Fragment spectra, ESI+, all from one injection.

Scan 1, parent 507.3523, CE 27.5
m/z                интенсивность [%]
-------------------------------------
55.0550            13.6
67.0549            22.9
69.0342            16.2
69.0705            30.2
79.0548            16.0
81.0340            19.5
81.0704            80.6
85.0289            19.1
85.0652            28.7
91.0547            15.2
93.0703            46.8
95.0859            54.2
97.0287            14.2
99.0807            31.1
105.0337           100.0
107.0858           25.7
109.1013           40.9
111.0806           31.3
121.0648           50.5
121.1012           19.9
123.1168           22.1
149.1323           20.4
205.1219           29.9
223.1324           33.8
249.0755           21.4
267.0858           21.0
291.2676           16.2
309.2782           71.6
Candidate ion formulas, none certain: C26H51O9+, score 0.83. Top candidate: [M+H]+ of C26H50O9. Under C26H51O9+: fragments: 309.2782 C20H37O2+, 223.1324 C13H19O3+, 205.1219 C13H17O2+, 149.1323 C11H17+, 123.1168 C9H15+, 121.1012 C9H13+, 121.0648 C8H9O+, 111.0806 C7H11O+, 109.1013 C8H13+, 107.0858 C8H11+, 105.0337 C7H5O+, 99.0807 C6H11O+, 97.0287 C5H5O2+, 95.0859 C7H11+, 93.0703 C7H9+, 91.0547 C7H7+, 85.0652 C5H9O+, 85.0289 C4H5O2+, 81.0704 C6H9+, 81.0340 C5H5O+, 79.0548 C6H7+, 69.0705 C5H9+, 69.0342 C4H5O+, 67.0549 C5H7+, 55.0550 C4H7+.

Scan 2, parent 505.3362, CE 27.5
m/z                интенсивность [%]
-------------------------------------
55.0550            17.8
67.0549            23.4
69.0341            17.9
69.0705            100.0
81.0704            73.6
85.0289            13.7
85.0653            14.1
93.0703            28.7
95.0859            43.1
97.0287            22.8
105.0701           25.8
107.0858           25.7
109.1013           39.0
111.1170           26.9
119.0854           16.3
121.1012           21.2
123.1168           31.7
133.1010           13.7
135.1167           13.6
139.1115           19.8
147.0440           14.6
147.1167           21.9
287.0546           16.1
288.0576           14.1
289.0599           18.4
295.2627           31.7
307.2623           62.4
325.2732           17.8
Candidate ion formulas, none certain: C26H49O9+, score 0.76. Top candidate: [M+H]+ of C26H48O9. Under C26H49O9+: peaks explained: 325.2732 C20H37O3+, 307.2623 C20H35O2+, 295.2627 C19H35O2+, 147.1167 C11H15+, 147.0440 C9H7O2+, 139.1115 C9H15O+, 135.1167 C10H15+, 133.1010 C10H13+, 123.1168 C9H15+, 121.1012 C9H13+, 119.0854 C9H11+, 111.1170 C8H15+, 109.1013 C8H13+, 107.0858 C8H11+, 105.0701 C8H9+, 97.0287 C5H5O2+, 95.0859 C7H11+, 93.0703 C7H9+, 85.0653 C5H9O+, 85.0289 C4H5O2+, 81.0704 C6H9+, 69.0705 C5H9+, 69.0341 C4H5O+, 67.0549 C5H7+, 55.0550 C4H7+. Neutral losses: C6H12O6 to 325.2732.

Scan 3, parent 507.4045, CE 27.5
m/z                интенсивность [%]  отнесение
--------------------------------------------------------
55.0551            22.2               C4H7+
57.0707            40.5               C4H9+
67.0550            43.2               C5H7+
69.0705            41.4               C5H9+
71.0863            32.1               C5H11+
79.0547            21.7               C6H7+
81.0705            73.4               C6H9+
83.0860            22.4               C6H11+
85.1016            13.8               C6H13+
91.0546            17.3               C7H7+
93.0704            32.9               C7H9+
95.0859            46.4               C7H11+
97.0653            14.2               C6H9O+
105.0701           17.7               C8H9+
107.0856           30.8               C8H11+
109.1012           24.7               C8H13+
115.0755           14.4               C6H11O2+
119.0856           14.7               C9H11+
121.1010           18.6               C9H13+
133.1010           21.4               C10H13+
135.1167           16.7               C10H15+
147.1166           14.6               C11H15+
149.1324           17.5               C11H17+
157.0857           47.7               C8H13O3+
159.1167           19.1               C12H15+
429.3727           16.6               C29H49O2+
447.3835           91.7               C29H51O3+
507.4027           100.0              C31H55O5+ (precursor)
Tentative composition C31H55O5+.

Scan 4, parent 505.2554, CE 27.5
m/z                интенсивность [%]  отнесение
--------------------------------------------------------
67.0549            19.1               C5H7+
79.0549            18.6               C6H7+
81.0705            27.6               C6H9+
91.0547            21.6               C7H7+
93.0703            26.2               C7H9+
95.0859            17.4               C7H11+
98.9845            51.6               H4O4P+
105.0702           29.7               C8H9+
107.0857           20.7               C8H11+
109.1013           12.3               C8H13+
119.0856           30.1               C9H11+
121.1013           13.5               C9H13+
131.0854           16.8               C10H11+
133.1011           21.9               C10H13+
135.1167           13.6               C10H15+
145.1011           16.2               C11H13+
147.1167           16.9               C11H15+
155.0103           11.4               C3H8O5P+
157.1013           8.9                C12H13+
159.1167           14.5               C12H15+
161.1324           20.1               C12H17+
171.1167           9.4                C13H15+
173.0207           10.5               C3H10O6P+
173.1326           8.8                C13H17+
175.1479           13.3               C13H19+
241.1948           37.6               C18H25+
259.2056           27.6               C18H27O+
333.2419           100.0              C21H33O3+
Likely the lipid LPG 18:4 (C24H41O9P, [M+H]+).

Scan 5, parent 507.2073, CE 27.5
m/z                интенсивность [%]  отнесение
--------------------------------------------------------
55.0550            5.6                C4H7+
67.0550            27.4               C5H7+
69.0342            20.5               C4H5O+
81.0341            9.5                C5H5O+
81.0705            14.5               C6H9+
83.0497            11.6               C5H7O+
85.0289            9.8                C4H5O2+
93.0703            5.2                C7H9+
95.0859            8.9                C7H11+
97.0288            8.1                C5H5O2+
106.0656           5.0
109.1014           60.2               C8H13+
111.0443           17.8               C6H7O2+
129.0546           14.5               C6H9O3+
137.0960           100.0              C9H13O+
145.0283           10.3               C9H5O2+
152.0704           7.8
155.1066           10.6               C9H15O2+
165.0909           72.3               C10H13O2+
170.0809           6.1
177.0544           19.5               C10H9O3+
178.0578           6.0
183.1013           8.2                C10H15O3+
201.1120           14.9               C10H17O4+
297.1331           8.2                C15H21O6+
311.1481           8.3                C16H23O6+
329.1593           13.9               C16H25O7+
343.1382           15.5               C16H23O8+
Likely formula C22H34O13 ([M+H]+, ion C22H35O13+).

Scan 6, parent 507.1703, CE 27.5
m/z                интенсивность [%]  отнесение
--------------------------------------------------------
69.0342            1.9
81.0341            1.9
85.0289            1.8
89.0390            3.7
107.0496           1.4
117.0336           5.2                C8H5O+
129.0544           1.0
135.0439           13.2               C8H7O2+
145.0282           9.2                C9H5O2+
163.0387           100.0              C9H7O3+
164.0421           1.2
181.0489           2.2
206.0445           1.0
307.0808           2.0
325.0912           4.2                C15H17O8+
Tentatively hebitol II, O=C(C=Cc1ccc(O)c(O)c1)OCC1OC(OCC(O)C(O)C(O)C(O)CO)C(O)C(O)C1O or a related isomer (C21H30O14, [M+H]+). Class: Fatty Acyls.
Chance of each structure for C21H30O14 [M+H]+: hebitol II, O=C(C=Cc1ccc(O)c(O)c1)OCC1OC(OCC(O)C(O)C(O)C(O)CO)C(O)C(O)C1O 61% | other 39%

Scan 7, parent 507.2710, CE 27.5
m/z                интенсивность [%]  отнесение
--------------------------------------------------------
55.0551            10.1               C4H7+
57.0343            7.2                C3H5O+
67.0549            37.7               C5H7+
69.0706            11.9               C5H9+
79.0548            26.4               C6H7+
81.0704            34.7               C6H9+
91.0546            16.0               C7H7+
93.0703            33.9               C7H9+
95.0858            27.6               C7H11+
98.9845            36.2               H4O4P+
105.0701           14.4               C8H9+
107.0857           14.5               C8H11+
109.1014           10.5               C8H13+
119.0855           12.6               C9H11+
121.1013           10.4               C9H13+
131.0856           6.6                C10H11+
133.1009           7.8                C10H13+
135.1165           7.9                C10H15+
145.1008           7.2                C11H13+
147.1166           6.0                C11H15+
149.1330           5.3                C11H17+
155.0098           14.2               C3H8O5P+
173.0211           5.2                C3H10O6P+
184.0732           8.6
243.2108           6.6                C18H27+
261.2206           11.9               C18H29O+
317.2472           6.5                C21H33O2+
335.2573           100.0              C21H35O3+
Likely the lipid LPG 18:3 (C24H43O9P, [M+H]+).

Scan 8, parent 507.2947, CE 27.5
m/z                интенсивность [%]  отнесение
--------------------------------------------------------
55.0187            21.5               C3H3O+
55.0550            36.7               C4H7+
67.0550            87.8               C5H7+
69.0706            20.6               C5H9+
79.0548            100.0              C6H7+
81.0341            29.3               C5H5O+
81.0705            59.3               C6H9+
83.0497            25.6               C5H7O+
91.0547            72.9               C7H7+
93.0703            79.6               C7H9+
95.0496            38.2               C6H7O+
95.0860            36.7               C7H11+
105.0701           51.0               C8H9+
107.0495           18.2               C7H7O+
107.0858           34.3               C8H11+
109.1014           20.8               C8H13+
117.0701           17.6               C9H9+
119.0856           34.5               C9H11+
129.0699           22.1               C10H9+
145.1010           21.3               C11H13+
147.1167           46.4               C11H15+
163.1115           19.4               C11H15O+
171.1167           34.5               C13H15+
207.1377           36.8               C13H19O2+
281.1742           17.5               C16H25O4+
283.1530           21.0
489.2848           25.3               C28H41O7+
507.2949           60.6               C28H43O8+ (precursor)
Tentative composition C28H43O8+.
